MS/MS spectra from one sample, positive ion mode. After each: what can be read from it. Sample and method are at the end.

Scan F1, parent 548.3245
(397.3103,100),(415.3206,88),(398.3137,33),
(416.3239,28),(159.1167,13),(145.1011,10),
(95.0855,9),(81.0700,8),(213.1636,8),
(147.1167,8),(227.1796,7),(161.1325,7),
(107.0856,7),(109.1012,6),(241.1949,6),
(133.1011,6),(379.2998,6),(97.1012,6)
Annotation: Likely formula C27H46O8S ([M+NH4]+, ion C27H50NO8S+). RT = 4.5 min

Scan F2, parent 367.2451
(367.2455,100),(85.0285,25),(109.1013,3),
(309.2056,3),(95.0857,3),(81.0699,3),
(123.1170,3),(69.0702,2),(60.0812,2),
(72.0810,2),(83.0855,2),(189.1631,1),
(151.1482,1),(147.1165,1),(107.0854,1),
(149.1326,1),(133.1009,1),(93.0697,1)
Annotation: Likely formula C19H36O5 ([M+Na]+, ion C19H36NaO5+). RT = 4.5 min.
Candidates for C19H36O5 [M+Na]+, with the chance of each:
- bempedoic acid, CC(C)(CCCCCC(O)CCCCCC(C)(C)C(=O)O)C(=O)O, p=28%
- none of these, p=72%
Peak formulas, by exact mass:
- 69.0702 C5H9+
- 81.0699 C6H9+
- 83.0855 C6H11+
- 85.0285 C4H5O2+
- 95.0857 C7H11+
- 107.0854 C8H11+
- 109.1013 C8H13+
- 123.1170 C9H15+
- 147.1165 C11H15+
- 151.1482 C11H19+
- 189.1631 C14H21+ loss of C5H15NaO5
- 367.2455 precursor

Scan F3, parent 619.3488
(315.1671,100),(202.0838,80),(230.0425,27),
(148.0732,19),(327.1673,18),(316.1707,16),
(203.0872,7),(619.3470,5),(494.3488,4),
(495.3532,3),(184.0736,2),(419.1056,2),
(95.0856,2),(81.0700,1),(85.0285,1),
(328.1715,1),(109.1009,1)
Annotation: [M+Na]+ of C33H48N4O6, probably Stercobilinogen, CCC1C(=O)NC(Cc2[nH]c(Cc3[nH]c(CC4NC(=O)C(C)C4CC)c(C)c3CCC(=O)O)c(CCC(=O)O)c2C)C1C. RT = 4.5 min.
Candidates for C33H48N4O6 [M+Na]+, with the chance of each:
- Stercobilinogen, CCC1C(=O)NC(Cc2[nH]c(Cc3[nH]c(CC4NC(=O)C(C)C4CC)c(C)c3CCC(=O)O)c(CCC(=O)O)c2C)C1C, p=76%
- none of these, p=24%
Peak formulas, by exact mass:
- 148.0732 C7H11NNaO+
- 619.3470 precursor

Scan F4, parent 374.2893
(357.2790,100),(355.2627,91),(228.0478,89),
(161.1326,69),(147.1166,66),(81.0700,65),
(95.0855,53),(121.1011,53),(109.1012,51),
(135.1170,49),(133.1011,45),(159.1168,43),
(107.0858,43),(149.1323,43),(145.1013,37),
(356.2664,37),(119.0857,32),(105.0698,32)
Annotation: Tentative composition C20H40NO5+. RT = 4.5 min.
Peak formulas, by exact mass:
- 81.0700 C6H9+
- 95.0855 C7H11+
- 105.0698 C8H9+
- 107.0858 C8H11+
- 109.1012 C8H13+
- 119.0857 C9H11+
- 135.1170 C10H15+
- 145.1013 C11H13+
- 147.1166 C11H15+
- 149.1323 C11H17+
- 159.1168 C12H15+
- 161.1326 C12H17+

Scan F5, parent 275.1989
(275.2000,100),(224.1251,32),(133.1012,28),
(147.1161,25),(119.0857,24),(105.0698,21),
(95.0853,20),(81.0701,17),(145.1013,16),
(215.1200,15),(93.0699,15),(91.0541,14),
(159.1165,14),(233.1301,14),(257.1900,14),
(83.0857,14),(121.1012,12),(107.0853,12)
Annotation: Ion formula C18H27O2+; adduct and structure open. May be an in-source fragment. RT = 4.5 min.
Peak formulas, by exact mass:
- 81.0701 C6H9+ loss of C12H18O2
- 83.0857 C6H11+ loss of C12H16O2
- 91.0541 C7H7+ loss of C11H20O2
- 93.0699 C7H9+ loss of C11H18O2
- 95.0853 C7H11+ loss of C11H16O2
- 105.0698 C8H9+ loss of C10H18O2
- 107.0853 C8H11+ loss of C10H16O2
- 119.0857 C9H11+ loss of C9H16O2
- 145.1013 C11H13+ loss of C7H14O2
- 147.1161 C11H15+ loss of C7H12O2
- 159.1165 C12H15+ loss of C6H12O2
- 257.1900 C18H25O+ loss of H2O
- 275.2000 precursor

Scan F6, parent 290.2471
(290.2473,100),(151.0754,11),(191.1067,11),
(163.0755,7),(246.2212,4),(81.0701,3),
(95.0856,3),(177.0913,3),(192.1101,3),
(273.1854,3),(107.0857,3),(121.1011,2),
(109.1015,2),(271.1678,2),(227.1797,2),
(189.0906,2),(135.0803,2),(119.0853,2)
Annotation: By mass alone: 119.0853 C9H11+, 109.1015 C8H13+, 107.0857 C8H11+, 95.0856 C7H11+, 81.0701 C6H9+. RT = 4.6 min

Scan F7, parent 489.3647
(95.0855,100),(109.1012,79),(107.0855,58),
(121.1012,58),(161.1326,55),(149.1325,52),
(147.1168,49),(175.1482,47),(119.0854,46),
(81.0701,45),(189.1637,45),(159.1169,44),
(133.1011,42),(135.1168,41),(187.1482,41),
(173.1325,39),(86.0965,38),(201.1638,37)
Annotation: By mass alone: 173.1325 C13H17+, 161.1326 C12H17+, 159.1169 C12H15+, 149.1325 C11H17+, 147.1168 C11H15+, 135.1168 C10H15+, 119.0854 C9H11+, 109.1012 C8H13+, 107.0855 C8H11+, 95.0855 C7H11+, 86.0965 C5H12N+, 81.0701 C6H9+. Commonly read as 86.0965 (leucine or isoleucine immonium), though other structures fit. Tentative formulas, best first: C29H49N2O4+ (score 0.27, explains 100%). RT = 4.6 min

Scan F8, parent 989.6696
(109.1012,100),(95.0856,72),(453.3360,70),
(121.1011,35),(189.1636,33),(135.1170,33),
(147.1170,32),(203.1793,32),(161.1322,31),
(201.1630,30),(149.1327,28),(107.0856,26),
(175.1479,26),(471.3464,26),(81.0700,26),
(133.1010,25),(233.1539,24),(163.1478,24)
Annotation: By mass alone: 163.1478 C12H19+, 161.1322 C12H17+, 149.1327 C11H17+, 147.1170 C11H15+, 135.1170 C10H15+, 109.1012 C8H13+, 107.0856 C8H11+, 95.0856 C7H11+, 81.0700 C6H9+. RT = 4.6 min

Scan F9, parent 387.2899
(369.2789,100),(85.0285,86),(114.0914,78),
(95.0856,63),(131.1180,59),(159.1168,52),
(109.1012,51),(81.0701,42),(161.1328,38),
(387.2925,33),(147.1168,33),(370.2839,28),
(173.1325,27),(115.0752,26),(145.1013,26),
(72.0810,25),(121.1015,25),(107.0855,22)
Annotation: Likely Cholic Acid, Methyl Ester, COC(=O)CCC(C)C1CCC2C3C(O)CC4CC(O)CCC4(C)C3CC(O)C12C or a close isomer (C25H42O5, [M+H-2H2O]+). Class: Steroids and steroid derivatives. RT = 4.6 min.
Candidates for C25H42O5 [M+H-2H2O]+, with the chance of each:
- Cholic Acid, Methyl Ester, COC(=O)CCC(C)C1CCC2C3C(O)CC4CC(O)CCC4(C)C3CC(O)C12C, p=30%
- none of these, p=70%
Peak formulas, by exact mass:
- 81.0701 C6H9+
- 85.0285 C4H5O2+
- 95.0856 C7H11+
- 107.0855 C8H11+
- 109.1012 C8H13+
- 115.0752 C6H11O2+
- 145.1013 C11H13+
- 147.1168 C11H15+
- 159.1168 C12H15+
- 161.1328 C12H17+
- 173.1325 C13H17+
- 369.2789 C25H37O2+ loss of H2O
- 387.2925 precursor

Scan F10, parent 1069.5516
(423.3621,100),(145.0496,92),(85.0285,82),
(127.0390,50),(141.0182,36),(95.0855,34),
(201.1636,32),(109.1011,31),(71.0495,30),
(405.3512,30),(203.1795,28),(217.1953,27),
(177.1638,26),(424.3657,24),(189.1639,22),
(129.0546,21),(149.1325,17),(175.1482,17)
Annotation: Likely Soyasaponin bg, CC1=C(O)C(=O)CC(OC2CC(C)(C)CC3C4=CCC5C6(C)CCC(OC7OC(C(=O)O)C(O)C(O)C7OC7OC(CO)C(O)C(O)C7OC7OC(C)C(O)C(O)C7O)C(C)(CO)C6CCC5(C)C4(C)CCC23C)O1 or a close isomer (C54H84O21, [M+H]+). RT = 4.6 min.
Candidates, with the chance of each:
- Soyasaponin bg, CC1=C(O)C(=O)CC(OC2CC(C)(C)CC3C4=CCC5C6(C)CCC(OC7OC(C(=O)O)C(O)C(O)C7OC7OC(CO)C(O)C(O)C7OC7OC(C)C(O)C(O)C7O)C(C)(CO)C6CCC5(C)C4(C)CCC23C)O1 as [M+H]+, p=21%
- Primulic acid, CC1OC(OC2C(OC3CCC4(C)C(CCC5(C)C4CC=C4C6CC(C)(C)CCC6(CO)C(O)CC45C)C3(C)C)OC(C(=O)O)C(OC3OC(COC4OC(CO)C(O)C(O)C4O)C(O)C(O)C3O)C2O)C(O)C(O)C1O as [M+H-2H2O]+, p=3%
- none of these, p=76%
Peak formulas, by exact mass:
- 71.0495 C4H7O+
- 85.0285 C4H5O2+
- 95.0855 C7H11+
- 109.1011 C8H13+
- 127.0390 C6H7O3+
- 129.0546 C6H9O3+
- 141.0182 C6H5O4+
- 145.0496 C6H9O4+
- 149.1325 C11H17+
- 175.1482 C13H19+
- 177.1638 C13H21+
- 189.1639 C14H21+
- 201.1636 C15H21+
- 203.1795 C15H23+
- 217.1953 C16H25+
- 405.3512 C30H45+
- 423.3621 C30H47O+

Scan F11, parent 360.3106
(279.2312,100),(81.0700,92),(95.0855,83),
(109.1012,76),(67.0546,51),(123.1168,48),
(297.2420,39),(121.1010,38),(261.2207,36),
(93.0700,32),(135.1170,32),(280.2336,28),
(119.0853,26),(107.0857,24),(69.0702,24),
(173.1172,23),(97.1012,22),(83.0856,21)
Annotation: Likely formula C20H38O4 ([M+NH4]+, ion C20H42NO4+). RT = 4.6 min.
Peak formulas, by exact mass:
- 67.0546 C5H7+
- 69.0702 C5H9+
- 81.0700 C6H9+
- 83.0856 C6H11+
- 93.0700 C7H9+
- 95.0855 C7H11+
- 97.1012 C7H13+
- 107.0857 C8H11+
- 109.1012 C8H13+
- 119.0853 C9H11+
- 123.1168 C9H15+
- 135.1170 C10H15+
- 173.1172 C9H17O3+ loss of C11H25NO
- 261.2207 C18H29O+ loss of C2H13NO3
- 279.2312 C18H31O2+ loss of C2H11NO2
- 297.2420 C18H33O3+ loss of C2H9NO

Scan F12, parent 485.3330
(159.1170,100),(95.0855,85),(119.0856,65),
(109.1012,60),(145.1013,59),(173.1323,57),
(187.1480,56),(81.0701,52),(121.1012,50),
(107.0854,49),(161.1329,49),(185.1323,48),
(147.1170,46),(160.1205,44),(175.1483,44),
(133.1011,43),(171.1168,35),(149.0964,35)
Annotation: By mass alone: 173.1323 C13H17+, 171.1168 C13H15+, 161.1329 C12H17+, 159.1170 C12H15+, 147.1170 C11H15+, 145.1013 C11H13+, 119.0856 C9H11+, 109.1012 C8H13+, 107.0854 C8H11+, 95.0855 C7H11+, 81.0701 C6H9+. Tentative formulas, best first: C23H49O10+ (score 0.14, explains 95%). RT = 4.6 min

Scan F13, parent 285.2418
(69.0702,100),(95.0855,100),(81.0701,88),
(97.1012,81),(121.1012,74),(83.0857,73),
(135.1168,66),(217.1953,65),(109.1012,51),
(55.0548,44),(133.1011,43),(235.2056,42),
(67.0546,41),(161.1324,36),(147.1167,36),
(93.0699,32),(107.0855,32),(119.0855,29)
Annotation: Ion formula C17H33O3+; adduct and structure open. Class: Fatty Acyls. RT = 4.6 min.
Peak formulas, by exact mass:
- 55.0548 C4H7+
- 67.0546 C5H7+
- 69.0702 C5H9+
- 81.0701 C6H9+
- 83.0857 C6H11+
- 93.0699 C7H9+ loss of C10H24O3
- 95.0855 C7H11+ loss of C10H22O3
- 97.1012 C7H13+ loss of C10H20O3
- 107.0855 C8H11+ loss of C9H22O3
- 109.1012 C8H13+ loss of C9H20O3
- 119.0855 C9H11+ loss of C8H22O3
- 135.1168 C10H15+ loss of C7H18O3
- 147.1167 C11H15+ loss of C6H18O3
- 217.1953 C16H25+ loss of CH8O3
- 235.2056 C16H27O+ loss of CH6O2

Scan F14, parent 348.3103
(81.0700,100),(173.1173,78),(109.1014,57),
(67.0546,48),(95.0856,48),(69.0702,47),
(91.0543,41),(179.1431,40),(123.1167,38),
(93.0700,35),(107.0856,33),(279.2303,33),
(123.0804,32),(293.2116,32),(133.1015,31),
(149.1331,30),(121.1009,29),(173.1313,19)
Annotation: Tentative formulas, best first: C19H42NO4+ (score 0.65, explains 91%). The first would be C19H38O4 as [M+NH4]+. If C19H42NO4+: fragments: 179.1431 C12H19O+, 173.1313 C13H17+, 173.1173 C9H17O3+, 149.1331 C11H17+, 123.1167 C9H15+, 123.0804 C8H11O+, 109.1014 C8H13+, 107.0856 C8H11+, 95.0856 C7H11+, 93.0700 C7H9+, 91.0543 C7H7+, 81.0700 C6H9+, 69.0702 C5H9+, 67.0546 C5H7+. RT = 4.7 min

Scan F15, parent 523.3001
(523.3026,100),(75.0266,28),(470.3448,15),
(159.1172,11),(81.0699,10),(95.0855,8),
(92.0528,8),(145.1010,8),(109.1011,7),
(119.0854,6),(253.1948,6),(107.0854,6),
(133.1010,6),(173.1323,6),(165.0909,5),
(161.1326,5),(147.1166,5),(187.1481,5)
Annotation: Likely formula C30H44O6 ([M+Na]+, ion C30H44NaO6+). This ion alone may not settle the call. RT = 4.7 min.
Peak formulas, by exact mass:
- 81.0699 C6H9+
- 95.0855 C7H11+
- 107.0854 C8H11+
- 109.1011 C8H13+
- 119.0854 C9H11+
- 145.1010 C11H13+
- 147.1166 C11H15+
- 159.1172 C12H15+
- 161.1326 C12H17+
- 165.0909 C10H13O2+
- 173.1323 C13H17+
- 187.1481 C14H19+
- 253.1948 C19H25+
- 523.3026 precursor

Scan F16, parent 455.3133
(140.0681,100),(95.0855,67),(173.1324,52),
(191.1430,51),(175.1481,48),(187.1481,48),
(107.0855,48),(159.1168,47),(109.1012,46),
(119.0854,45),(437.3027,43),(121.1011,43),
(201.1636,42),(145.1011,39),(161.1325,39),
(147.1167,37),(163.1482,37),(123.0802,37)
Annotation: Ion formula C29H43O4+; adduct and structure open. RT = 4.7 min.
Peak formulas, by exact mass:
- 95.0855 C7H11+
- 107.0855 C8H11+
- 109.1012 C8H13+
- 119.0854 C9H11+
- 123.0802 C8H11O+
- 145.1011 C11H13+
- 147.1167 C11H15+
- 159.1168 C12H15+
- 161.1325 C12H17+
- 163.1482 C12H19+
- 173.1324 C13H17+
- 175.1481 C13H19+
- 187.1481 C14H19+
- 191.1430 C13H19O+
- 201.1636 C15H21+
- 437.3027 C29H41O3+ loss of H2O

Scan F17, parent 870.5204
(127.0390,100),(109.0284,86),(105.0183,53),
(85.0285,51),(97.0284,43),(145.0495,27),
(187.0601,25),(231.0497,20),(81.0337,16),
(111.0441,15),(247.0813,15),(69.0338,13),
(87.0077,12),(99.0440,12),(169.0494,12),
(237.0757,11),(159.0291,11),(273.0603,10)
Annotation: Likely formula C45H72O15 ([M+NH4]+, ion C45H76NO15+). Class: Prenol lipids. This scan alone may not settle the call. RT = 4.7 min.
Peak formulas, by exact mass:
- 69.0338 C4H5O+
- 81.0337 C5H5O+
- 85.0285 C4H5O2+
- 87.0077 C3H3O3+
- 97.0284 C5H5O2+
- 99.0440 C5H7O2+
- 105.0183 C3H5O4+
- 109.0284 C6H5O2+
- 111.0441 C6H7O2+
- 127.0390 C6H7O3+
- 145.0495 C6H9O4+
- 159.0291 C6H7O5+
- 169.0494 C8H9O4+
- 187.0601 C8H11O5+
- 231.0497 C9H11O7+
- 237.0757 C12H13O5+
- 247.0813 C10H15O7+
- 273.0603 C11H13O8+

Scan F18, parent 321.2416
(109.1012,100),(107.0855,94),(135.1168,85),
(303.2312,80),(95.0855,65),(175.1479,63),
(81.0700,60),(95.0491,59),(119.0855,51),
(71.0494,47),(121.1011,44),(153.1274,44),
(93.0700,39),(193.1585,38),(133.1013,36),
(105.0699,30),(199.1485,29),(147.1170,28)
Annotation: Likely formula C20H32O3 ([M+H]+, ion C20H33O3+). RT = 4.7 min.
Peak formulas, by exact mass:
- 71.0494 C4H7O+
- 81.0700 C6H9+
- 93.0700 C7H9+
- 95.0491 C6H7O+
- 95.0855 C7H11+
- 105.0699 C8H9+
- 107.0855 C8H11+
- 109.1012 C8H13+
- 119.0855 C9H11+
- 135.1168 C10H15+ loss of C10H18O3
- 147.1170 C11H15+ loss of C9H18O3
- 153.1274 C10H17O+ loss of C10H16O2
- 175.1479 C13H19+ loss of C7H14O3
- 193.1585 C13H21O+ loss of C7H12O2
- 303.2312 C20H31O2+ loss of H2O

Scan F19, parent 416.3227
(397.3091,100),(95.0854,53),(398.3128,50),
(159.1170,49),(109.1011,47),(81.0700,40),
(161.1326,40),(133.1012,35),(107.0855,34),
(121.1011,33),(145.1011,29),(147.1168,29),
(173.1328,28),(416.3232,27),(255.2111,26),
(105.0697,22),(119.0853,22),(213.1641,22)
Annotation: Tentative composition C27H43O3+. What was isolated is the M+1 isotope of that ion. RT = 4.7 min

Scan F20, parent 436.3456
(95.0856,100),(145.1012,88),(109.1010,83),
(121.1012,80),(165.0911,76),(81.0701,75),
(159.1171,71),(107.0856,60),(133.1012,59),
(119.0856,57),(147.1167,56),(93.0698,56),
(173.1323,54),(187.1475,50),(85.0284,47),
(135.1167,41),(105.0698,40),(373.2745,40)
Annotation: Ion formula C26H46NO4+; adduct and structure open. This scan alone may not settle the call. RT = 4.7 min.
Peak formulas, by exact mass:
- 81.0701 C6H9+
- 85.0284 C4H5O2+
- 93.0698 C7H9+
- 95.0856 C7H11+
- 105.0698 C8H9+
- 107.0856 C8H11+
- 109.1010 C8H13+
- 119.0856 C9H11+
- 135.1167 C10H15+
- 145.1012 C11H13+
- 147.1167 C11H15+
- 159.1171 C12H15+
- 165.0911 C10H13O2+
- 173.1323 C13H17+
- 187.1475 C14H19+
- 373.2745 C24H37O3+ loss of C2H9NO

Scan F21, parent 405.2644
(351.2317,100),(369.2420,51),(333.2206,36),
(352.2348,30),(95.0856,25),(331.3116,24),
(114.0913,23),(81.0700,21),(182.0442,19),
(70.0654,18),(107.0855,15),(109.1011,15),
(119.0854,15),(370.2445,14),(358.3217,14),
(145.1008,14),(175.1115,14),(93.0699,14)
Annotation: Losses from the precursor: 2 H2O to 369.2420, 3 H2O to 351.2317. By mass alone: 145.1008 C11H13+, 119.0854 C9H11+, 109.1011 C8H13+, 107.0855 C8H11+, 95.0856 C7H11+, 93.0699 C7H9+, 81.0700 C6H9+, 70.0654 C4H8N+. Commonly read as 70.0654 (proline immonium), though other structures fit. RT = 4.7 min

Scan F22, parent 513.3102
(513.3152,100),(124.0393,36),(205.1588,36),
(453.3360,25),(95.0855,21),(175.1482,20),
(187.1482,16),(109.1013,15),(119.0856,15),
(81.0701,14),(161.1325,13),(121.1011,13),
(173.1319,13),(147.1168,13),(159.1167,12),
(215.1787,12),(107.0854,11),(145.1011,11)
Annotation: By mass alone: 161.1325 C12H17+, 159.1167 C12H15+, 147.1168 C11H15+, 145.1011 C11H13+, 119.0856 C9H11+, 109.1013 C8H13+, 107.0854 C8H11+, 95.0855 C7H11+, 81.0701 C6H9+. RT = 4.7 min

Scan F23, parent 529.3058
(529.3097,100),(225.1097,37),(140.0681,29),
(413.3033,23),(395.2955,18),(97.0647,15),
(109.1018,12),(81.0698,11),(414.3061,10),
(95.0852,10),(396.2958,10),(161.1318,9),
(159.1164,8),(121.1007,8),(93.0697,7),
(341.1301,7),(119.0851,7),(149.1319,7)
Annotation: By mass alone: 159.1164 C12H15+, 119.0851 C9H11+, 109.1018 C8H13+, 95.0852 C7H11+, 93.0697 C7H9+, 81.0698 C6H9+. Tentative formulas, best first: C25H45N4O6S+ (score 0.18, explains 100%). RT = 4.8 min

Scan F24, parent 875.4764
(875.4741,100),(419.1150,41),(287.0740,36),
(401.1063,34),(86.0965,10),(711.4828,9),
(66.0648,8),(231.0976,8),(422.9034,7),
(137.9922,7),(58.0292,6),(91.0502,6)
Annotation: By mass alone: 86.0965 C5H12N+, 58.0292 C2H4NO+. Commonly read as 86.0965 (leucine or isoleucine immonium), though other structures fit. RT = 4.8 min

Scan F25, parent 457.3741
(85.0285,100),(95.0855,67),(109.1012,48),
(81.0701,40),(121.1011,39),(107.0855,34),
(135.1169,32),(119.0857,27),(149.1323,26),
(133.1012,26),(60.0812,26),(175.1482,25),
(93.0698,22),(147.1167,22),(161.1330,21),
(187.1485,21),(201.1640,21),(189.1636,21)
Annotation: By mass alone: 161.1330 C12H17+, 149.1323 C11H17+, 147.1167 C11H15+, 135.1169 C10H15+, 119.0857 C9H11+, 109.1012 C8H13+, 107.0855 C8H11+, 95.0855 C7H11+, 93.0698 C7H9+, 85.0285 C4H5O2+, 81.0701 C6H9+, 60.0812 C3H10N+. Commonly read as 85.0285 (the acylcarnitine marker), though other structures fit. Tentative formulas, best first: C24H49N4O4+ (score 0.22, explains 100%). RT = 4.8 min

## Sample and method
Sample origin: Mus musculus
Acquired on: Q Exactive
Preparation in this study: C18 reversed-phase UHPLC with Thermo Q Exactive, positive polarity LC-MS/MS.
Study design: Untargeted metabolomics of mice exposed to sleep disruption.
Strain: C57BL/6N
Treatment: sleep disruption (group not specified)
Method: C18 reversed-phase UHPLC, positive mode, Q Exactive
Data set: ONR MouseStudy
Keywords: Sleep disruption
Repository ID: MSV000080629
